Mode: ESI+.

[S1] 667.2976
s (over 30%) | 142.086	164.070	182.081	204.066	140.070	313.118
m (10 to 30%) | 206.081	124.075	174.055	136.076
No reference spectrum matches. No confident formula. Small ions: 142.086 C7H12NO2+, 140.070 C7H10NO2+, 136.076 C8H10NO+, 124.075 C7H10NO+. Elutes at 2.8 min.

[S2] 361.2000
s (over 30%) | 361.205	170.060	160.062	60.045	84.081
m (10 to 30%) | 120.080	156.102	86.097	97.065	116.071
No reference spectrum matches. No confident formula. Small ions: 160.062 C7H6N5+, 156.102 C8H14NO2+, 120.080 C8H10N+, 116.071 C5H10NO2+, 97.065 C6H9O+, 86.097 C5H12N+, 84.081 C5H10N+, 60.045 C2H6NO+. Elutes at 2.9 min.

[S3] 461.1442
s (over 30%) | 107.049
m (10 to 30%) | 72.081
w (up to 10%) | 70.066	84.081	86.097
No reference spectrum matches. No confident formula. Small ions: 107.049 C7H7O+, 86.097 C5H12N+, 84.081 C5H10N+, 72.081 C4H10N+, 70.066 C4H8N+. Elutes at 2.9 min.

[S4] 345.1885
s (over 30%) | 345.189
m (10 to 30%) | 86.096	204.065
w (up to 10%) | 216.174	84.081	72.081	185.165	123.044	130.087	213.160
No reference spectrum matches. No confident formula. Small ions: 130.087 C6H12NO2+, 123.044 C7H7O2+, 86.096 C5H12N+, 84.081 C5H10N+, 72.081 C4H10N+. Elutes at 2.9 min.

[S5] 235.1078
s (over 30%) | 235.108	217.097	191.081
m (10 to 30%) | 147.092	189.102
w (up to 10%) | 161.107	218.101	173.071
[M+H]+ of C12H14N2O3; best candidate, uncertain: 4-(2-hydroxyethyl)-6,7-dimethyl-1H-quinoxaline-2,3-dione, Cc1cc2[nH]c(=O)c(=O)n(CCO)c2cc1C. Elutes at 2.9 min.
Structure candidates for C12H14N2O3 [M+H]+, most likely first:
  4-(2-hydroxyethyl)-6,7-dimethyl-1H-quinoxaline-2,3-dione, Cc1cc2[nH]c(=O)c(=O)n(CCO)c2cc1C 0.56
  other 0.44
Peaks:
  235.108: C12H15N2O3+ (precursor)
  217.097: C12H13N2O2+ (H2O lost)
  191.081: C10H11N2O2+ (C2H4O lost)
  189.102: C11H13N2O+ (CH2O2 lost)
  173.071: C10H9N2O+ (C2H6O2 lost)
  161.107: C10H13N2+ (C2H2O3 lost)
  147.092: C9H11N2+ (C3H4O3 lost)

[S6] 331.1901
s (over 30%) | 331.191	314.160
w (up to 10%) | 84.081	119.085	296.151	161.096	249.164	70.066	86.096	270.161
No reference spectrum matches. No confident formula. Small ions: 119.085 C9H11+, 86.096 C5H12N+, 84.081 C5H10N+, 70.066 C4H8N+. Elutes at 2.9 min.

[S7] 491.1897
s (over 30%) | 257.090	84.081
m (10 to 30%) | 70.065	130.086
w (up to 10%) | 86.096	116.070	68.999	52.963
Tentative composition C24H28N4NaO6+. Elutes at 2.9 min.
Peaks:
  257.090: C12H14N2NaO3+
  130.086: C6H12NO2+
  116.070: C5H10NO2+
  86.096: C5H12N+
  84.081: C5H10N+
  70.065: C4H8N+

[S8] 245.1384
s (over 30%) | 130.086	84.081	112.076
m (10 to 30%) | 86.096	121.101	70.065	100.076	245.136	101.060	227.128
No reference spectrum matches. No confident formula. Mass differences fit H2O to 227.128. Small ions: 121.101 C9H13+, 112.076 C6H10NO+, 101.060 C5H9O2+, 100.076 C5H10NO+, 86.096 C5H12N+, 84.081 C5H10N+, 70.065 C4H8N+. Elutes at 2.9 min.

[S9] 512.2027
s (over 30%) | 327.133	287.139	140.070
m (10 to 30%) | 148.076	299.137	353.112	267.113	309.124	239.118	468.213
Tentative composition C26H30N3O8+. Elutes at 2.9 min.
Peaks:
  468.213: C25H30N3O6+ (CO2 lost)
  353.112: C19H17N2O5+
  327.133: C18H19N2O4+
  309.124: C18H17N2O3+
  299.137: C14H21NO6+•
  287.139: C16H19N2O3+
  267.113: C16H15N2O2+
  239.118: C15H15N2O+
  148.076: C9H10NO+
  140.070: C7H10NO2+

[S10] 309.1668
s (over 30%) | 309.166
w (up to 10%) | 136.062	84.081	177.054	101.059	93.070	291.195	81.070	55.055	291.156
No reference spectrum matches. Ranked ion formulas (unconfirmed): C13H21N6O3+, score 0.71. If C13H21N6O3+: assigned ions: 291.156 C13H19N6O2+, 136.062 C5H6N5+, 101.059 C5H9O2+, 93.070 C7H9+, 84.081 C5H10N+, 81.070 C6H9+, 55.055 C4H7+. Mass differences fit H2O to 291.156. Elutes at 2.9 min.

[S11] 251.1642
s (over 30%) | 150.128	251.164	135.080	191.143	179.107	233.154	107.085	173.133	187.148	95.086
Ion C15H23O3+, likely [M+H]+ of C15H22O3; structure open. Elutes at 2.9 min.
Peaks:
  251.164: C15H23O3+ (precursor)
  233.154: C15H21O2+ (H2O lost)
  191.143: C13H19O+ (C2H4O2 lost)
  187.148: C14H19+ (CH2O2 + H2O lost)
  179.107: C11H15O2+ (C4H8O lost)
  173.133: C13H17+ (C2H6O3 lost)
  135.080: C9H11O+
  107.085: C8H11+
  95.086: C7H11+

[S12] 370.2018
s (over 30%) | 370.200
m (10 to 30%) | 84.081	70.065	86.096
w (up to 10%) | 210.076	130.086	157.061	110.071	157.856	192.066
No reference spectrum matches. No confident formula. Small ions: 157.061 C6H9N2O3+, 130.086 C6H12NO2+, 110.071 C5H8N3+, 86.096 C5H12N+, 84.081 C5H10N+, 70.065 C4H8N+. Elutes at 2.9 min.

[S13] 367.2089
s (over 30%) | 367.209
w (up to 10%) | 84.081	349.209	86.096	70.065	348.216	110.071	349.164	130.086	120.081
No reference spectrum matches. No confident formula. Small ions: 130.086 C6H12NO2+, 120.081 C8H10N+, 110.071 C5H8N3+, 86.096 C5H12N+, 84.081 C5H10N+, 70.065 C4H8N+. Elutes at 2.9 min.

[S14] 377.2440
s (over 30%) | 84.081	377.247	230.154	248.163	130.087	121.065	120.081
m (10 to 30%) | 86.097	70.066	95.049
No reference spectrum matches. No confident formula. Small ions: 130.087 C6H12NO2+, 121.065 C8H9O+, 120.081 C8H10N+, 95.049 C6H7O+, 86.097 C5H12N+, 84.081 C5H10N+, 70.066 C4H8N+. Elutes at 3.0 min.

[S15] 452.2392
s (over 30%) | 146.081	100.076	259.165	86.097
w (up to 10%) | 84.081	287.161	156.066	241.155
Ion C22H34N3O7+, likely [M+H]+ of C22H33N3O7; structure open. Likely class: Carboxylic acids and derivatives. Elutes at 3.0 min.
Peaks:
  287.161: C13H23N2O5+
  259.165: C12H23N2O4+
  241.155: C12H21N2O3+
  156.066: C7H10NO3+
  146.081: C6H12NO3+
  100.076: C5H10NO+
  86.097: C5H12N+
  84.081: C5H10N+

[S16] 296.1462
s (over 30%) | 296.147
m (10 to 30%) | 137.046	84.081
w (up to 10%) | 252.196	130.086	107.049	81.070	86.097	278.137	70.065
Tentative composition C19H22NS+. A better scan would help confirm this. Elutes at 3.0 min.

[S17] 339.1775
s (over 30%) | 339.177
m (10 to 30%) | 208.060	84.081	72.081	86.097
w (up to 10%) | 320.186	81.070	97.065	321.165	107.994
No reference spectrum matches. No confident formula. Small ions: 97.065 C6H9O+, 86.097 C5H12N+, 84.081 C5H10N+, 81.070 C6H9+, 72.081 C4H10N+. Elutes at 3.0 min.

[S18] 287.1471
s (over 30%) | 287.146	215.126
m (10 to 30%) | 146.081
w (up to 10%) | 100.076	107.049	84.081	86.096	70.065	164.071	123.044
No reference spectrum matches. No confident formula. Small ions: 107.049 C7H7O+, 100.076 C5H10NO+, 86.096 C5H12N+, 84.081 C5H10N+, 70.065 C4H8N+. Elutes at 3.0 min.

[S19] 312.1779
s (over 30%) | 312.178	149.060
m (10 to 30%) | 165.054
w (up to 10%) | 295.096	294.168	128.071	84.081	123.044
Tentative composition C14H27NNaO5+. Another ion of the same compound would help confirm this. Elutes at 3.0 min.
Peaks:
  312.178: C14H27NNaO5+ (precursor)
  294.168: C14H25NNaO4+ (H2O lost)
  165.054: C9H9O3+
  149.060: C9H9O2+
  128.071: C6H10NO2+
  123.044: C7H7O2+
  84.081: C5H10N+

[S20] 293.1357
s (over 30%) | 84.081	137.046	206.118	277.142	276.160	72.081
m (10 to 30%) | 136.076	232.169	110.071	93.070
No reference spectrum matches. No confident formula. Small ions: 137.046 C5H5N4O+, 136.076 C8H10NO+, 110.071 C5H8N3+, 93.070 C7H9+, 84.081 C5H10N+, 72.081 C4H10N+. Elutes at 3.0 min.

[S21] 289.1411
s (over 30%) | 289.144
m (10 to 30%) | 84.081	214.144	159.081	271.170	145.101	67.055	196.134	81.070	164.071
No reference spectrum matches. No confident formula. Small ions: 145.101 C11H13+, 84.081 C5H10N+, 81.070 C6H9+, 67.055 C5H7+. Elutes at 3.0 min.

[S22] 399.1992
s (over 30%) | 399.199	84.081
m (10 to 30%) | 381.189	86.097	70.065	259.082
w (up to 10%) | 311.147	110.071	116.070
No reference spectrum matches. Ranked ion formulas (unconfirmed): C16H27N6O6+, score 0.11. Mass differences fit H2O to 381.189. Small ions: 116.070 C5H10NO2+, 110.071 C5H8N3+, 86.097 C5H12N+, 84.081 C5H10N+, 70.065 C4H8N+. Elutes at 3.0 min.

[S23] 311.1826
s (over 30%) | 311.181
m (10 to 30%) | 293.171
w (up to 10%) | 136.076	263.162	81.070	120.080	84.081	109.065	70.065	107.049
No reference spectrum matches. No confident formula. Mass differences fit H2O to 293.171. Small ions: 120.080 C8H10N+, 109.065 C7H9O+, 107.049 C7H7O+, 84.081 C5H10N+, 81.070 C6H9+, 70.065 C4H8N+. Elutes at 3.0 min.

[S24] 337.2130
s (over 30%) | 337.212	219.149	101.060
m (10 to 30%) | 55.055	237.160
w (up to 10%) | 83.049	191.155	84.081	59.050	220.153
Tentative composition C18H29N2O4+. A better scan would help confirm this. Elutes at 3.0 min.
Peaks:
  337.212: C18H29N2O4+ (precursor)
  237.160: C13H21N2O2+
  219.149: C13H19N2O+
  191.155: C12H19N2+
  101.060: C5H9O2+
  84.081: C5H10N+
  83.049: C5H7O+
  59.050: C3H7O+
  55.055: C4H7+

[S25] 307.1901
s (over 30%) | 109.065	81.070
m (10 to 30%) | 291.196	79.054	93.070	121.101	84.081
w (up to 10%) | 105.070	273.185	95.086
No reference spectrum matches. No confident formula. Small ions: 121.101 C9H13+, 109.065 C7H9O+, 105.070 C8H9+, 95.086 C7H11+, 93.070 C7H9+, 84.081 C5H10N+, 81.070 C6H9+, 79.054 C6H7+. Elutes at 3.0 min.

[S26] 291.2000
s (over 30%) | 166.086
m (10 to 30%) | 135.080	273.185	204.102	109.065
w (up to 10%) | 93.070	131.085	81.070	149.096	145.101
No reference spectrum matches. No confident formula. Small ions: 81.070 C6H9+. Elutes at 3.0 min.

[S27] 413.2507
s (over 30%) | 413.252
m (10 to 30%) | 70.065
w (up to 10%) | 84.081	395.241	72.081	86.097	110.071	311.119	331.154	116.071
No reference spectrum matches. Ranked ion formulas (unconfirmed): C18H33N6O5+, score 0.52. The first would be C18H32N6O5 as [M+H]+. If C18H33N6O5+: fragments: 395.241 C18H31N6O4+, 116.071 C5H10NO2+, 110.071 C5H8N3+, 86.097 C5H12N+, 84.081 C5H10N+, 72.081 C4H10N+, 70.065 C4H8N+. Mass differences fit H2O to 395.241. Elutes at 3.0 min.

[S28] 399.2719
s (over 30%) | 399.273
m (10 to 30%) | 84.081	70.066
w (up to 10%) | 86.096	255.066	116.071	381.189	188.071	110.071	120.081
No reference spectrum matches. No confident formula. Small ions: 120.081 C8H10N+, 116.071 C5H10NO2+, 110.071 C5H8N3+, 86.096 C5H12N+, 84.081 C5H10N+, 70.066 C4H8N+. Elutes at 3.0 min.

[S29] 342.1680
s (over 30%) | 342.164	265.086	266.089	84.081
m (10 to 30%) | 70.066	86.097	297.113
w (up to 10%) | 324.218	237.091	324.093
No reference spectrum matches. No confident formula. Small ions: 86.097 C5H12N+, 84.081 C5H10N+, 70.066 C4H8N+. Elutes at 3.1 min.

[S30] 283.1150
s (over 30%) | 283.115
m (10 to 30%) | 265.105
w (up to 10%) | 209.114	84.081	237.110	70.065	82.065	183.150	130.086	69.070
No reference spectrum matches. No confident formula. Mass differences fit H2O to 265.105, CH2O2 to 237.110, C2H2O3 to 209.114. Small ions: 130.086 C6H12NO2+, 84.081 C5H10N+, 82.065 C5H8N+, 70.065 C4H8N+, 69.070 C5H9+. Elutes at 3.1 min.

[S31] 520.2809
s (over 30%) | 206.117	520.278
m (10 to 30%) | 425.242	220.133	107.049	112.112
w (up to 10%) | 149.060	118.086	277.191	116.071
Tentative composition C30H38N3O5+. A better scan would help confirm this. Elutes at 3.1 min.
Peaks:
  520.278: C30H38N3O5+ (precursor)
  425.242: C25H33N2O4+ (C5H5NO lost)
  277.191: C16H25N2O2+
  220.133: C13H18NO2+
  206.117: C12H16NO2+
  149.060: C9H9O2+
  118.086: C5H12NO2+
  116.071: C5H10NO2+
  112.112: C7H14N+
  107.049: C7H7O+

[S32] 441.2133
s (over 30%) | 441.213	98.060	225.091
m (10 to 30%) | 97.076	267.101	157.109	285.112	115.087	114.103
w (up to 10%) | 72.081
Ion C23H29N4O5+, likely [M+H]+ of C23H28N4O5; structure open. Elutes at 3.1 min.
Structure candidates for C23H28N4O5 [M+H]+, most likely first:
  N=C(N)NCCCCNC(=O)C1c2cc(CCC(=O)O)ccc2OC1c1ccc(O)cc1 (in silico) 0.13
  N=C(N)NCCCCNC(=O)C1C(c2ccc(O)cc2)C(C(=O)O)C1c1ccc(O)cc1 (in silico) 0.03
  other 0.84
Peaks:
  441.213: C23H29N4O5+ (precursor)
  285.112: C17H17O4+
  267.101: C17H15O3+
  225.091: C15H13O2+
  157.109: C6H13N4O+
  115.087: C5H11N2O+
  114.103: C5H12N3+
  98.060: C5H8NO+
  97.076: C5H9N2+
  72.081: C4H10N+

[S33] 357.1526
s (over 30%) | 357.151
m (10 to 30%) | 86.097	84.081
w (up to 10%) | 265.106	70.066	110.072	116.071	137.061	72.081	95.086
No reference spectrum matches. No confident formula. Small ions: 116.071 C5H10NO2+, 95.086 C7H11+, 86.097 C5H12N+, 84.081 C5H10N+, 72.081 C4H10N+, 70.066 C4H8N+. Elutes at 3.1 min.

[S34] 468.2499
s (over 30%) | 177.055	327.134	204.102	234.111	147.044	468.252	322.213	292.201	72.081	287.140
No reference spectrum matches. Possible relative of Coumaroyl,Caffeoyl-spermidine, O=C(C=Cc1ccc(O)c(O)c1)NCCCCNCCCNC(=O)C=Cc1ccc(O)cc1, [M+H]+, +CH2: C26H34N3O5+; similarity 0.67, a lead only. No confident formula. Small ions: 72.081 C4H10N+. Elutes at 3.1 min.

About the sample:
Organism: Mus musculus
Mass spectrometer: Q Exactive
Extract: methanol-water (1:1)
Material: stool
Time: surgery
Sleep: sleep deprivation
Method: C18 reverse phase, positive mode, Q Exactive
Latitude and longitude as deposited: 42.06 N, 87.67 W
Treatment: BBS (control)
Strain: C57BL/6N
Study: ONR Primary - Stool
Keywords: sleep, GNPS, ONR, Stool, Metabolomics
